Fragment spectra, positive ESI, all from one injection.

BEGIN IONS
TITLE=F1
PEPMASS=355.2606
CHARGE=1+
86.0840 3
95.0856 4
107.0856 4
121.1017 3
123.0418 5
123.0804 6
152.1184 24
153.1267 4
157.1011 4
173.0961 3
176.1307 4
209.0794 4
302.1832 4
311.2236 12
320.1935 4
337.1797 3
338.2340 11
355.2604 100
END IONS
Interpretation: Neutral losses: NH3 to 338.2340. Small ions: 152.1184 C8H14N3+, 123.0804 C8H11O+, 121.1017 C9H13+, 107.0856 C8H11+, 95.0856 C7H11+. Retention 524 s.

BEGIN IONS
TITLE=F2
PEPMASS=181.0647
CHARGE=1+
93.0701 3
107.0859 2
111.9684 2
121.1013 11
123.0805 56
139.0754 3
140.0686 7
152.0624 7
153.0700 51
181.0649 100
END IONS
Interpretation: Neutral losses: CO to 153.0700. Tentative composition C13H9O+. Retention 525 s.

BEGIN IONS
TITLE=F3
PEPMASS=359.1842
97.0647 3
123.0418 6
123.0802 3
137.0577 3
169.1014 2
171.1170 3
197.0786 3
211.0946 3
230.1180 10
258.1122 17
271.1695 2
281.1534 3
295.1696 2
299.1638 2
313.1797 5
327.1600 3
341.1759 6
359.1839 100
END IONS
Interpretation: Neutral losses: CH2O2 to 313.1797, C2H4O2 to 299.1638. Tentative composition C21H27O5+. A better scan would help confirm this. (p = 0.77). Retention 525 s.
Chance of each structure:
COC(=O)C1=CCCC2C1(C)CCC(C)C21CC(c2ccoc2)OC1=O as [M+H]+, p=0.11
COC1C(O)(C(C)C)CC2OC23C2(C)CCC4=C(COC4=O)C2CC2OC213 as [M+H-H2O]+, p=0.04
picrasin B, COC1=C(C)C2CC(=O)OC3CC4C(C)CC(O)C(=O)C4(C)C(C1=O)C32C as [M+H-H2O]+, p=0.03
COC1C23OC2CC2C4=C(CCC2(C)C3=CC2OC21C(C)C)C(=O)OC4 as [M+H]+, p=0.03
not listed, p=0.79

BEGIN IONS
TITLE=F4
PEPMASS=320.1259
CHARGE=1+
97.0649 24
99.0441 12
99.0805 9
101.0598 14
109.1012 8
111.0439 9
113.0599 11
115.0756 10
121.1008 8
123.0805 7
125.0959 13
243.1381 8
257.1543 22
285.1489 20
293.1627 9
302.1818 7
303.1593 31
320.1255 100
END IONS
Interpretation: Small ions: 125.0959 C8H13O+, 113.0599 C6H9O2+, 101.0598 C5H9O2+, 99.0441 C5H7O2+, 97.0649 C6H9O+. Retention 526 s.

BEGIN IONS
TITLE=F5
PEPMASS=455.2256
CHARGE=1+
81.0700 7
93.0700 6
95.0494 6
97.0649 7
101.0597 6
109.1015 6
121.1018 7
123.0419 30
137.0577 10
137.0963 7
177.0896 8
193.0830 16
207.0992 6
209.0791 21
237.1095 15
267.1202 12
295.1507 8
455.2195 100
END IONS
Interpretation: Small ions: 137.0963 C9H13O+, 97.0649 C6H9O+, 95.0494 C6H7O+, 93.0700 C7H9+, 81.0700 C6H9+. Retention 527 s.

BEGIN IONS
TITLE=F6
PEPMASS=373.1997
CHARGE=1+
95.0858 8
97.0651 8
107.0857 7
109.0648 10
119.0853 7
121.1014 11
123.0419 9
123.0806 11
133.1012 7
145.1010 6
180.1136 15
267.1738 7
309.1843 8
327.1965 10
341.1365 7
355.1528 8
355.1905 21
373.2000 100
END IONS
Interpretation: Neutral losses: CH2O2 + H2O to 309.1843. Ion C20H30NaO5+, likely [M+Na]+ of C20H30O5; structure open. This ion alone may not settle the call. (p = 0.74). Retention 530 s.

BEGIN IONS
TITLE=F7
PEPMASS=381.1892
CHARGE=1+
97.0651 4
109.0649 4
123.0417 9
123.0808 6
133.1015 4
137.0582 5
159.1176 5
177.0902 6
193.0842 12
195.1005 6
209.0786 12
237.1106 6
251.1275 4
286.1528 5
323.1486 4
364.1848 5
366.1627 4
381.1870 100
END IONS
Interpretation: Ion C18H30NaO7+, likely [M+Na]+ of C18H30O7; structure open. A better scan would help confirm this. (p = 0.89). Retention 533 s.

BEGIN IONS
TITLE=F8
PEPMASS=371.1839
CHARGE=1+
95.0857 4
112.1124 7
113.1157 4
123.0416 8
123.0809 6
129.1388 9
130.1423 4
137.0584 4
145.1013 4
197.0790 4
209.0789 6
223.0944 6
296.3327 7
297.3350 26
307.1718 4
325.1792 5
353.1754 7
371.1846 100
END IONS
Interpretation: Neutral losses: CH2O2 to 325.1792. Tentative composition C20H28NaO5+. A better scan would help confirm this. Retention 534 s.

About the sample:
Source given for the study: environmental samples
MS platform: Q Exactive
This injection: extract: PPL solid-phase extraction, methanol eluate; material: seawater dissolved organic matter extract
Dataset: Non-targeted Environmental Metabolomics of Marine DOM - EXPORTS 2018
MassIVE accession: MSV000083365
